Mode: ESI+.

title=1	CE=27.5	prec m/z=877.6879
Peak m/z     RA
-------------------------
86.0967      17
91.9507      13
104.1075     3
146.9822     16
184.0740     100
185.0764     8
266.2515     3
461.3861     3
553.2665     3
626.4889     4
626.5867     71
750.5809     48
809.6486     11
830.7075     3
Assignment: Probably PC O-44:6, C52H94NO7P, as [M+H]+. The selected precursor is its M+1 isotope peak. The spectrum may be mixed. tR 919 s.

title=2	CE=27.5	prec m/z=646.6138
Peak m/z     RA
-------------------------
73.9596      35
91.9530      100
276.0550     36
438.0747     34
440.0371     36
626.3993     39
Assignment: Best ion formula, uncertain: C42H80NO3+. This ion alone may not settle the call. Some main peaks are unassigned, so the spectrum may be mixed. tR 921 s.

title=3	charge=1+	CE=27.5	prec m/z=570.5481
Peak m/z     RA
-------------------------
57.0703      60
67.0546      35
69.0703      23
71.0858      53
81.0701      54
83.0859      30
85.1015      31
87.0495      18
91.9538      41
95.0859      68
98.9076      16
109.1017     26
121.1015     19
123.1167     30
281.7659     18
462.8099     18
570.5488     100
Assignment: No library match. Candidate ion formulas, none certain: C35H72NO4+ (score 0.38, explains 74%). Fragments with one fitting formula: 109.1017 C8H13+, 95.0859 C7H11+, 85.1015 C6H13+, 83.0859 C6H11+, 81.0701 C6H9+, 71.0858 C5H11+, 69.0703 C5H9+, 67.0546 C5H7+, 57.0703 C4H9+. tR 921 s.

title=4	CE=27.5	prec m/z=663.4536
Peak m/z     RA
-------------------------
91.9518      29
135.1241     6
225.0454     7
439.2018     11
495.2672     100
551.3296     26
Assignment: [M+H]+ of C42H63O4P; probably Tris(2,4-di-tert-butylphenyl)phosphate, CC(C)(C)c1ccc(OP(=O)(Oc2ccc(C(C)(C)C)cc2C(C)(C)C)Oc2ccc(C(C)(C)C)cc2C(C)(C)C)c(C(C)(C)C)c1 or a near isomer. tR 921 s.
Fragment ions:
439.2018 C26H32O4P+
495.2672 C30H40O4P+
551.3296 C34H48O4P+
Structure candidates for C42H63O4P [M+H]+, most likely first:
Tris(2,4-di-tert-butylphenyl)phosphate, CC(C)(C)c1ccc(OP(=O)(Oc2ccc(C(C)(C)C)cc2C(C)(C)C)Oc2ccc(C(C)(C)C)cc2C(C)(C)C)c(C(C)(C)C)c1 (0.38)
tris(3,5-ditert-butylphenyl) phosphate, CC(C)(C)c1cc(OP(=O)(Oc2cc(C(C)(C)C)cc(C(C)(C)C)c2)Oc2cc(C(C)(C)C)cc(C(C)(C)C)c2)cc(C(C)(C)C)c1 (0.04)
not listed (0.58)

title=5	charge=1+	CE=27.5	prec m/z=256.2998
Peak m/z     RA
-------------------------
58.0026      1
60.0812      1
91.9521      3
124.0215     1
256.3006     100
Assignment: Best ion formula, uncertain: C17H38N+. tR 922 s.

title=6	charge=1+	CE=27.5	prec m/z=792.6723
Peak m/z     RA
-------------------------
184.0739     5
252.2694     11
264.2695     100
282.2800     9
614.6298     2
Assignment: Probably HexCer 42:2;O2, C48H91NO8, as [M+H-H2O]+. tR 922 s.
Fragment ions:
252.2694 C17H34N+
264.2695 C18H34N+
282.2800 C18H36NO+

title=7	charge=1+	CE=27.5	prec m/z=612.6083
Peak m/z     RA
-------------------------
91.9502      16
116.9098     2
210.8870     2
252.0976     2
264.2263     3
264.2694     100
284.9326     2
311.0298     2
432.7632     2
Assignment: Tentatively the lipid Cer 42:2;O2 (C42H81NO3, [M+H-2H2O]+). This ion alone may not settle the call. tR 922 s.
Fragment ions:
264.2694 C18H34N+

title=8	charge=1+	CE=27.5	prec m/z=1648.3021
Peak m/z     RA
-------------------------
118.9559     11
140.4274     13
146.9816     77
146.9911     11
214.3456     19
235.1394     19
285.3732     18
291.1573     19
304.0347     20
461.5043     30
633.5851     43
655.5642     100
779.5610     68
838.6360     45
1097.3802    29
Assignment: Best ion formula, uncertain: C96H181N2O14P2+. This ion alone may not settle the call. Some main peaks are unassigned, so the spectrum may be mixed. tR 922 s.

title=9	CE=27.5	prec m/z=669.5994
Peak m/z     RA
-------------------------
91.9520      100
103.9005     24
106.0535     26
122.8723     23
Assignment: Reads as inorganic or metal-containing ion. The spectrum may be mixed. tR 925 s.

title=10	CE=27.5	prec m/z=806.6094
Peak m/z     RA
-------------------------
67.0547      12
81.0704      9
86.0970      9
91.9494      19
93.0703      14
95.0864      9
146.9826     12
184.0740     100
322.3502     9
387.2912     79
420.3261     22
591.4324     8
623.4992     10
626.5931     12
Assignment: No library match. No confident formula. Fragments with one fitting formula: 95.0864 C7H11+, 93.0703 C7H9+, 86.0970 C5H12N+, 81.0704 C6H9+, 67.0547 C5H7+. The spectrum may be mixed. tR 925 s.

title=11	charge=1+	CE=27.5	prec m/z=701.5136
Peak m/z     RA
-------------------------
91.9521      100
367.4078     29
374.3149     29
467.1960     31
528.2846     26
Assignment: Best ion formula, uncertain: C41H74KO6+. This ion alone may not settle the call. Some main peaks are unassigned, so the spectrum may be mixed. tR 925 s.

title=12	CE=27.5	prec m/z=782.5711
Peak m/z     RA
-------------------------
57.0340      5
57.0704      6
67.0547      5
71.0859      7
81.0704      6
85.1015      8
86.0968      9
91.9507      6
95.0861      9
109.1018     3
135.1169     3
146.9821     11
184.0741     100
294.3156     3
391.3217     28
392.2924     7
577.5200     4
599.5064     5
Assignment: Tentatively the lipid PC 36:4 (C44H80NO8P, [M+H]+). The spectrum may be mixed. tR 927 s.
Fragment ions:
57.0340 C3H5O+
57.0704 C4H9+
67.0547 C5H7+
71.0859 C5H11+
81.0704 C6H9+
85.1015 C6H13+
86.0968 C5H12N+
95.0861 C7H11+
184.0741 C5H15NO4P+
391.3217 C25H43O3+
599.5064 C39H67O4+

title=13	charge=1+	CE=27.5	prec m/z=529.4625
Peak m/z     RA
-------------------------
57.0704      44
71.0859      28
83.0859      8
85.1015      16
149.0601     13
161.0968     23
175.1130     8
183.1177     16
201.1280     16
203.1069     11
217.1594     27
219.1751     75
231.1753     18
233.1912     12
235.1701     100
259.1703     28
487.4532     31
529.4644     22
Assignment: Best ion formula, uncertain: C35H61O3+. tR 927 s.
Fragment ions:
57.0704 C4H9+
71.0859 C5H11+
83.0859 C6H11+
85.1015 C6H13+
149.0601 C9H9O2+
161.0968 C11H13O+
175.1130 C12H15O+
183.1177 C14H15+
201.1280 C14H17O+
203.1069 C13H15O2+
217.1594 C15H21O+
219.1751 C15H23O+
231.1753 C16H23O+
233.1912 C16H25O+
235.1701 C15H23O2+
259.1703 C17H23O2+
487.4532 C33H59O2+ (C2H2O lost)
529.4644 precursor
Structure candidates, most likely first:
CCCCCCCCCCCCCCCCCCOC(=O)CC(O)c1cc(C(C)(C)C)c(O)c(C(C)(C)C)c1 as [M+H-H2O]+ (0.30)
CCCCCCCCCCCCCCCCCCOC(=O)C=Cc1cc(C(C)(C)C)c(O)c(C(C)(C)C)c1 as [M+H]+ (0.12)
not listed (0.58)

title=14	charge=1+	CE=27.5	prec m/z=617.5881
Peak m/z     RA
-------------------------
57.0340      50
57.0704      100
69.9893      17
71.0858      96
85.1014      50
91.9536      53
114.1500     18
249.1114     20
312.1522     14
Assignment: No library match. No confident formula. Fragments with one fitting formula: 85.1014 C6H13+, 71.0858 C5H11+, 57.0704 C4H9+, 57.0340 C3H5O+. tR 927 s.

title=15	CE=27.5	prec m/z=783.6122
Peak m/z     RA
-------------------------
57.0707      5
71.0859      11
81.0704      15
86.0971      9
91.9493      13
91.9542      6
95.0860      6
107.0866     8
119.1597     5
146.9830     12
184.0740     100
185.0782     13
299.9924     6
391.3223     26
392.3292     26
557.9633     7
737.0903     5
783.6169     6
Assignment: Best ion formula, uncertain: C45H85NO7P+. The selected precursor is its M+1 isotope peak. tR 927 s.

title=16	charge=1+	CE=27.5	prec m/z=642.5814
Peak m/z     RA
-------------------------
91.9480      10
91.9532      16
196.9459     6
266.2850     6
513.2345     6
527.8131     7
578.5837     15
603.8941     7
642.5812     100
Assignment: Reads as inorganic or metal-containing ion. tR 927 s.

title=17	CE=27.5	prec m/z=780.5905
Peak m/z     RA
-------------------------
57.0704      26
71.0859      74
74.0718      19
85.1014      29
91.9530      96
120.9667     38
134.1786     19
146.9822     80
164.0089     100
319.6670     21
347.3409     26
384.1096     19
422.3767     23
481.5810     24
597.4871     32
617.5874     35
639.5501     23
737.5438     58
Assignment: Ion C43H84NNaO7P+, likely [M+Na]+ of C43H84NO7P; structure open. tR 928 s.
Fragment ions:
57.0704 C4H9+
71.0859 C5H11+
85.1014 C6H13+
146.9822 C2H5NaO4P+
164.0089 C2H8NNaO4P+
737.5438 C41H79NaO7P+ (C2H5N lost)

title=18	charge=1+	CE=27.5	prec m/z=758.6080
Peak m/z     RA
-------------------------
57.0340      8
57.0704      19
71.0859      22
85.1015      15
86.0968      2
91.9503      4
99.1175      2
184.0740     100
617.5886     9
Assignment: Best ion formula, uncertain: C43H85NO7P+. This ion alone may not settle the call. tR 929 s.
Fragment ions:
57.0340 C3H5O+
57.0704 C4H9+
71.0859 C5H11+
85.1015 C6H13+
184.0740 C5H15NO4P+
617.5886 C41H77O3+

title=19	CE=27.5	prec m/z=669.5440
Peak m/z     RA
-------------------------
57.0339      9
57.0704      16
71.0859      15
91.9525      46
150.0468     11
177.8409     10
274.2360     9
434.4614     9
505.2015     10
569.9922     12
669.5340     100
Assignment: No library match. No confident formula. Fragments with one fitting formula: 71.0859 C5H11+, 57.0704 C4H9+, 57.0339 C3H5O+. tR 930 s.

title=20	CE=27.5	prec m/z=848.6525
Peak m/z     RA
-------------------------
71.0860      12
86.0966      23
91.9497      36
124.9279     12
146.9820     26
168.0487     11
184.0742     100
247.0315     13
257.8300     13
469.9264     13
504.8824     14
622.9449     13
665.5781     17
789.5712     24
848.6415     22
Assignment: Probably PC O-42:6, C50H90NO7P, as [M+H]+. tR 930 s.
Fragment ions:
71.0860 C5H11+
86.0966 C5H12N+
184.0742 C5H15NO4P+

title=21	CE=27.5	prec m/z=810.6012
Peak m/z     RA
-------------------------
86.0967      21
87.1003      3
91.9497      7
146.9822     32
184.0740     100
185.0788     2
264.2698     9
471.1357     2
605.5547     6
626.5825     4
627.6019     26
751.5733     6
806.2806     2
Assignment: Ion C46H85NO8P+, likely [M+H]+ of C46H84NO8P; structure open. This scan alone may not settle the call. tR 933 s.
Fragment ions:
86.0967 C5H12N+
184.0740 C5H15NO4P+
264.2698 C18H34N+
605.5547 C39H73O4+
751.5733 C44H80O7P+ (C2H5NO lost)

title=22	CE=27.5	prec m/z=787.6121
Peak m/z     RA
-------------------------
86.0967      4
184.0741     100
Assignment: Best ion formula, uncertain: C44H85NO8P+. The selected precursor is its M+1 isotope peak. The spectrum may be mixed. tR 933 s.

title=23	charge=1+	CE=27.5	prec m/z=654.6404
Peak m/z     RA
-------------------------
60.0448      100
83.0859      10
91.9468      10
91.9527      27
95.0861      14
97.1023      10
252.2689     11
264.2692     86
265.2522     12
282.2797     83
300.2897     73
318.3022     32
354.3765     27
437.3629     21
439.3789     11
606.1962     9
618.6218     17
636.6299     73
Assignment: Probably Cer 41:0;O3, C41H83NO4, as [M+H]+. tR 933 s.
Fragment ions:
60.0448 C2H6NO+
83.0859 C6H11+
95.0861 C7H11+
97.1023 C7H13+
252.2689 C17H34N+
264.2692 C18H34N+
265.2522 C18H33O+
282.2797 C18H36NO+
300.2897 C18H38NO2+
318.3022 C18H40NO3+
354.3765 C23H48NO+
618.6218 C41H80NO2+ (2 H2O lost)
636.6299 C41H82NO3+ (H2O lost)

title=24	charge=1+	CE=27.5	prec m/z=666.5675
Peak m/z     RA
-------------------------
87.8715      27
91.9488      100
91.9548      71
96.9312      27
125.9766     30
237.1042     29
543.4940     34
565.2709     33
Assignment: Reads as inorganic or metal-containing ion. tR 933 s.

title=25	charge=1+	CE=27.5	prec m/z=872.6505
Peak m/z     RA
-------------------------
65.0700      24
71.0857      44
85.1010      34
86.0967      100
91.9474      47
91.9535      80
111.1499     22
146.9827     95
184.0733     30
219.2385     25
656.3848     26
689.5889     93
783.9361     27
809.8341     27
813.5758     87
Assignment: Tentatively the lipid PC O-42:5 (C50H92NO7P, [M+Na]+). tR 933 s.
Fragment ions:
71.0857 C5H11+
85.1010 C6H13+
86.0967 C5H12N+
146.9827 C2H5NaO4P+
813.5758 C47H83NaO7P+ (C3H9N lost)

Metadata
Source: Mus musculus
Mass spectrometer: Thermo Q Exactive Orbitrap
Study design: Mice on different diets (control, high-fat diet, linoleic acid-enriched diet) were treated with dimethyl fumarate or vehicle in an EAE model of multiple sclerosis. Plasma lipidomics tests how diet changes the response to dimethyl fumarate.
Material: blood plasma
Medium: linoleic acid-enriched diet
Treatment: vehicle
This injection: diet: LA; chromatography: Reversed phase; Thermo Acclaim C30 (150 x 2.1mm,3um)
Dataset: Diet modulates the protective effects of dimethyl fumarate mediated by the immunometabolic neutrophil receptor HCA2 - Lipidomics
